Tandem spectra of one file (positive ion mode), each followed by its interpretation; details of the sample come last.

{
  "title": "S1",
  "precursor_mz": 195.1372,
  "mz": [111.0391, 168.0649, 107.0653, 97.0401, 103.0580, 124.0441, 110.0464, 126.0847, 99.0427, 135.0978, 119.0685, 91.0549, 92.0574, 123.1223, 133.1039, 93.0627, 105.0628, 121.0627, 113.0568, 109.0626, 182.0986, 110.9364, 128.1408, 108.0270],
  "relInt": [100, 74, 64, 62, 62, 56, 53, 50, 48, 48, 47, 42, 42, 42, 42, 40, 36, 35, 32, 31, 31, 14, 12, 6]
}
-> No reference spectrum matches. Formula: undetermined. RT = 21.3 min

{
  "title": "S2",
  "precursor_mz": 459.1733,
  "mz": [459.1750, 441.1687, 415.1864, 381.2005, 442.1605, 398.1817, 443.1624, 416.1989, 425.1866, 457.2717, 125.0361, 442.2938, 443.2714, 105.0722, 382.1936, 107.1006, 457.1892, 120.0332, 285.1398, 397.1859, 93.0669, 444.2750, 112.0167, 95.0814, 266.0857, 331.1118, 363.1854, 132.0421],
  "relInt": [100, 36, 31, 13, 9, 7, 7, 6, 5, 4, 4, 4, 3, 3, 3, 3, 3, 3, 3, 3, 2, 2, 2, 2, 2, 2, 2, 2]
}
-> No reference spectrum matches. Formula: undetermined. Neutral losses: H2S to 425.1866. RT = 21.4 min

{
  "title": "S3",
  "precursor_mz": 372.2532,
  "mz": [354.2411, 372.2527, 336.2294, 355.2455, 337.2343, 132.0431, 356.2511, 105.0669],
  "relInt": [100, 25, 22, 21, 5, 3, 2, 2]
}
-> Likely formula C23H33NO3 ([M+H]+, ion C23H34NO3+). RT = 21.4 min.
Annotated peaks: m/z 336.2294 C23H30NO+ (loss of 2 H2O) | m/z 354.2411 C23H32NO2+ (loss of H2O) | m/z 372.2527 precursor

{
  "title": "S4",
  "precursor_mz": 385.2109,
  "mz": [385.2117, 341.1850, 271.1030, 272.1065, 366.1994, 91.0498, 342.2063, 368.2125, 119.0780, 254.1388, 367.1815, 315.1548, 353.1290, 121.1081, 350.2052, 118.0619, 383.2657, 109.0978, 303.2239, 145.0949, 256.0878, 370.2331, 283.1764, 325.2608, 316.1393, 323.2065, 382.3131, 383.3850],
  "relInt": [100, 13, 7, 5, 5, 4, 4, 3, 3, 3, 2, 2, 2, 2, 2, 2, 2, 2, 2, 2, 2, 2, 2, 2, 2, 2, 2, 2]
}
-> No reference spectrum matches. Formula: undetermined. Neutral losses: HNCO to 342.2063. Low-mass fragments fit 145.0949 C6H13N2O2+. RT = 21.4 min

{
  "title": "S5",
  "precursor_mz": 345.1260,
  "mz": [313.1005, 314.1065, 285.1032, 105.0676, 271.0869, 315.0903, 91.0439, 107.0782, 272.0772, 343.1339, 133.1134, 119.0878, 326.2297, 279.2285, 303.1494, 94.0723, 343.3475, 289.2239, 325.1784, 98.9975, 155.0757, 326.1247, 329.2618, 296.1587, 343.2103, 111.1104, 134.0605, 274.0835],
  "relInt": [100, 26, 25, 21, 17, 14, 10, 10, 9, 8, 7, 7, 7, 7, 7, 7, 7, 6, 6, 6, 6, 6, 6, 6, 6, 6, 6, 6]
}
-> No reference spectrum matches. Formula: undetermined. Neutral losses: CH4O to 313.1005, C2H4O2 to 285.1032. RT = 21.5 min

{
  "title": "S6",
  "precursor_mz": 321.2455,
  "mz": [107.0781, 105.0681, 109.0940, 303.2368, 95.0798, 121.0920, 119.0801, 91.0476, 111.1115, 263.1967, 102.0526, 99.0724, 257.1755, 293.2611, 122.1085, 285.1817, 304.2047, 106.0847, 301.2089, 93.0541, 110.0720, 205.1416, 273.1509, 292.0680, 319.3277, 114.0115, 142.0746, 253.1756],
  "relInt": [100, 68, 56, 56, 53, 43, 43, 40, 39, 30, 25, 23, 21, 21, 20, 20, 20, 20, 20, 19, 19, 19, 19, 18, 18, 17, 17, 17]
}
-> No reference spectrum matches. Formula: undetermined. Low-mass fragments fit 106.0847 C4H12NO2+, 102.0526 C4H8NO2+. RT = 21.6 min

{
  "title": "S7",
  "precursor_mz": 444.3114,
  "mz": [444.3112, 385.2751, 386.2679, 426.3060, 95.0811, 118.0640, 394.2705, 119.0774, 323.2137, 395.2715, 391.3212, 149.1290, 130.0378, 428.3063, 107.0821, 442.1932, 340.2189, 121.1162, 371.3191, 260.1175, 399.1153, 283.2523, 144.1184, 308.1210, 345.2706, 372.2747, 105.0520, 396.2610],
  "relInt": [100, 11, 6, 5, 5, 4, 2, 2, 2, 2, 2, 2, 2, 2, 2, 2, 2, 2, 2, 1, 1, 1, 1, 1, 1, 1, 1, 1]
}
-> Ion formula probably C27H42NO4+. RT = 21.7 min

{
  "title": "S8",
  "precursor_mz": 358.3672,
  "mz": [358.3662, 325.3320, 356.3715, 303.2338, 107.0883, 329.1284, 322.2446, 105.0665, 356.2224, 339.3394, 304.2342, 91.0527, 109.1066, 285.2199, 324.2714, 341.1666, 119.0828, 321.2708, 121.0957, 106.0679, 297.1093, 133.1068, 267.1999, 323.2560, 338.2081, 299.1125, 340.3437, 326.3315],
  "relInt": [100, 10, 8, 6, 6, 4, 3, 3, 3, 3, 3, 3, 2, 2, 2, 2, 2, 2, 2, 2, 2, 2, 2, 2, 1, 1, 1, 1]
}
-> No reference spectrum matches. Formula: undetermined. RT = 21.7 min

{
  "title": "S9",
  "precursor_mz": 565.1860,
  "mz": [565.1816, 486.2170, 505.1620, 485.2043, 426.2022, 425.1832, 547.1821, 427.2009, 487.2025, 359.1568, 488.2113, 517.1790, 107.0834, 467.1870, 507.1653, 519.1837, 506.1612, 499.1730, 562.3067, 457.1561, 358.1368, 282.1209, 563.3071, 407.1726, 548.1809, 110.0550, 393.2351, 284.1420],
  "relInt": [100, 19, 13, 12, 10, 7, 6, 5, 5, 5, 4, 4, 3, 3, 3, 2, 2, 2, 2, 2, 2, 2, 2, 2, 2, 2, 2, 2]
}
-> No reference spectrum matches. Formula: undetermined. Neutral losses: CH4S to 517.1790, C2H4O2 to 505.1620. RT = 21.8 min

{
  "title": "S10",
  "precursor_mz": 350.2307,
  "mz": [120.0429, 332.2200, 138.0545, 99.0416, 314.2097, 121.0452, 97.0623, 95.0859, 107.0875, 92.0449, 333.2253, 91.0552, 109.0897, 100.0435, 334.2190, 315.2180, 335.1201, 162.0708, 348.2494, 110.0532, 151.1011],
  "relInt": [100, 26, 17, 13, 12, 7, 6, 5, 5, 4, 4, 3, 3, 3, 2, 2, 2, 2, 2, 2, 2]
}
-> Likely formula C20H31NO4 ([M+H]+, ion C20H32NO4+). RT = 21.9 min.
Annotated peaks: m/z 95.0859 C7H11+ | m/z 120.0429 C7H6NO+ | m/z 138.0545 C7H8NO2+ | m/z 314.2097 C20H28NO2+ (loss of 2 H2O) | m/z 332.2200 C20H30NO3+ (loss of H2O)

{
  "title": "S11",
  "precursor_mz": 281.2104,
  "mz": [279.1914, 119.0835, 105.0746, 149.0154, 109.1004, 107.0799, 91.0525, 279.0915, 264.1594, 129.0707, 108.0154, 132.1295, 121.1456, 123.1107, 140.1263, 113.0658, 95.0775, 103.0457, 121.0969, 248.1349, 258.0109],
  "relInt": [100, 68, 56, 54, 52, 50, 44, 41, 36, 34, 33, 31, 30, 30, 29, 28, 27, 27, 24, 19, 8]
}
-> Ion formula probably C17H29O3+. Some main peaks are unassigned, so the spectrum may be mixed. RT = 21.9 min

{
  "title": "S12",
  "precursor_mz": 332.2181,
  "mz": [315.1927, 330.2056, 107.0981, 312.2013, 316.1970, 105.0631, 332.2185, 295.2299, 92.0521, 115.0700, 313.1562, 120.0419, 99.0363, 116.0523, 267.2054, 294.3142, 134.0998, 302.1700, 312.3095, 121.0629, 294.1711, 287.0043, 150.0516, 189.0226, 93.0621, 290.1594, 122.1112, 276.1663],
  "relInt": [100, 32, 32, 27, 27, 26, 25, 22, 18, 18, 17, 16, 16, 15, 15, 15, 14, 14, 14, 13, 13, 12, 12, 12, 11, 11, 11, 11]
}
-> Ion formula probably C20H30NO3+. This ion alone may not settle the call. Some main peaks are unassigned, so the spectrum may be mixed. RT = 21.9 min

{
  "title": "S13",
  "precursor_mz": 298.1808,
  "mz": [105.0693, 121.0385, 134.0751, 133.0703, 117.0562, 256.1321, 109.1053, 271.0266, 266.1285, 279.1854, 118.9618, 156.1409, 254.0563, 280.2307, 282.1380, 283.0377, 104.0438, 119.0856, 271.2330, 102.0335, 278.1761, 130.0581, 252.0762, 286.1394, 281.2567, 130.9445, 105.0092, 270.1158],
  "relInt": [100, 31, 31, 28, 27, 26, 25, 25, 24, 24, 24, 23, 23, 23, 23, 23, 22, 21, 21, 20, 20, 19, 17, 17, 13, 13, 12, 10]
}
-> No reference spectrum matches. Formula: undetermined. Neutral losses: C3H6 to 256.1321. RT = 21.9 min

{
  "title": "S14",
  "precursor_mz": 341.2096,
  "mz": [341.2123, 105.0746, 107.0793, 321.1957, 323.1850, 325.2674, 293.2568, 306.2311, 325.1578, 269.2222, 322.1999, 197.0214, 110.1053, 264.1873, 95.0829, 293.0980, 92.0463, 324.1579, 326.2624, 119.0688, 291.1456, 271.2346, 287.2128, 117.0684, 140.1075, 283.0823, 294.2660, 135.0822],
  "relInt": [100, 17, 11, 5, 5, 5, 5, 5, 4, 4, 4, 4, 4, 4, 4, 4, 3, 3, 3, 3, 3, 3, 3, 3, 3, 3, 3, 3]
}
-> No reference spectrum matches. Formula: undetermined. Low-mass fragments fit 119.0688 C5H11O3+, 107.0793 C3H11N2O2+. RT = 22.0 min

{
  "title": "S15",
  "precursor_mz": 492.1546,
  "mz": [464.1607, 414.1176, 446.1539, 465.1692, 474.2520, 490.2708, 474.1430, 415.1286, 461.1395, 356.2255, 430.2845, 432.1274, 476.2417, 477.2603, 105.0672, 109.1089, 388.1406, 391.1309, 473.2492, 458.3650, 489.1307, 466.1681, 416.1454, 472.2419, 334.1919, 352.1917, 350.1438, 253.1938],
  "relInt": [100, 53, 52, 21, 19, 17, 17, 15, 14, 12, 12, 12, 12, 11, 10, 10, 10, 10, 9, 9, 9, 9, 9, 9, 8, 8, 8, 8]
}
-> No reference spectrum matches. Ranked ion formulas (unconfirmed): C27H21F3N3O3+, score 0.24; C22H27N3O8P+, score 0.20. Neutral losses: H2O to 474.1430, CO to 464.1607, C2H4O2 to 432.1274. RT = 22.0 min

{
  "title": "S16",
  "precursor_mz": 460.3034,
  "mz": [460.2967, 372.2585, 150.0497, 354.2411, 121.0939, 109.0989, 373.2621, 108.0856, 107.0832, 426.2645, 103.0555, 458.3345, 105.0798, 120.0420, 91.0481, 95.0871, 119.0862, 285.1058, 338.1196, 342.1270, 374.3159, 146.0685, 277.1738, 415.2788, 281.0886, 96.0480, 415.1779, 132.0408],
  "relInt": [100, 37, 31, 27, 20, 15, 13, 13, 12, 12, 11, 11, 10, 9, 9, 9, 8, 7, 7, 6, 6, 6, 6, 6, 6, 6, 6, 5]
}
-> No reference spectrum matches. Formula: undetermined. Neutral losses: CH3NO to 415.2788. RT = 22.1 min

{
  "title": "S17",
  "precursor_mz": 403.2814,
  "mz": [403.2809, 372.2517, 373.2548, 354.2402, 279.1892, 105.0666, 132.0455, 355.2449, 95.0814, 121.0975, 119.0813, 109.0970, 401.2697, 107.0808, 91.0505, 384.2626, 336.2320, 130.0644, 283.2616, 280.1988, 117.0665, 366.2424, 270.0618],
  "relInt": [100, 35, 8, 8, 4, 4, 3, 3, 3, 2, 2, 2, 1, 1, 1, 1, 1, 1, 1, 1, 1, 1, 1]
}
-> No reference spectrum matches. Ranked ion formulas (unconfirmed): C20H39N2O6+, score 0.23. RT = 22.2 min

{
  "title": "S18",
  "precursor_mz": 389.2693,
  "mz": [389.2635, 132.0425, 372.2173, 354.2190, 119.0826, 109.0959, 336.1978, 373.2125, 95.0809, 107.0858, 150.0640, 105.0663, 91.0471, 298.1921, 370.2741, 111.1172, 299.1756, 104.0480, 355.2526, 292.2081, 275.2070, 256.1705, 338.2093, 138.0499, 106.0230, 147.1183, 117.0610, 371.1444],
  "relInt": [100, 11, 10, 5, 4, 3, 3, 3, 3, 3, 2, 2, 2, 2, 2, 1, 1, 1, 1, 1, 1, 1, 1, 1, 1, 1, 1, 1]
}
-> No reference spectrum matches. Formula: undetermined. Low-mass fragments fit 111.1172 C8H15+, 107.0858 C8H11+. RT = 22.2 min

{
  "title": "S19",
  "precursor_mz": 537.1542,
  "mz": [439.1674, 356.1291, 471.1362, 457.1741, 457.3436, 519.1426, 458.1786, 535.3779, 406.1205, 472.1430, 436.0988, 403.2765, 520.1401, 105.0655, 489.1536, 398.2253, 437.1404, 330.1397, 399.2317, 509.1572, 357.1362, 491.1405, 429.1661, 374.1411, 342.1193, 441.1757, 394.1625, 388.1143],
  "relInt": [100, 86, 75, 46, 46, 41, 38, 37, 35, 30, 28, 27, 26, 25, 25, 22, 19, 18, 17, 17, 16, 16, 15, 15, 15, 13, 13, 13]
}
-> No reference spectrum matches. Ranked ion formulas (unconfirmed): C24H29N2O10S+, score 0.24. Neutral losses: H2O to 519.1426, CO to 509.1572. RT = 22.2 min

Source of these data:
Organism or sample type: Streptomyces
Acquired on: micrOTOF-Q II
Preparation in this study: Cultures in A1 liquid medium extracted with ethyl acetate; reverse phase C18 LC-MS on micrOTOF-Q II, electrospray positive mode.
Setting: deep sea
Material: bacterial culture extract
Insecticidal activity class: C
Method: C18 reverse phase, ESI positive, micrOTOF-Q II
Medium: A1 liquid medium
Extract: ethyl acetate
Study: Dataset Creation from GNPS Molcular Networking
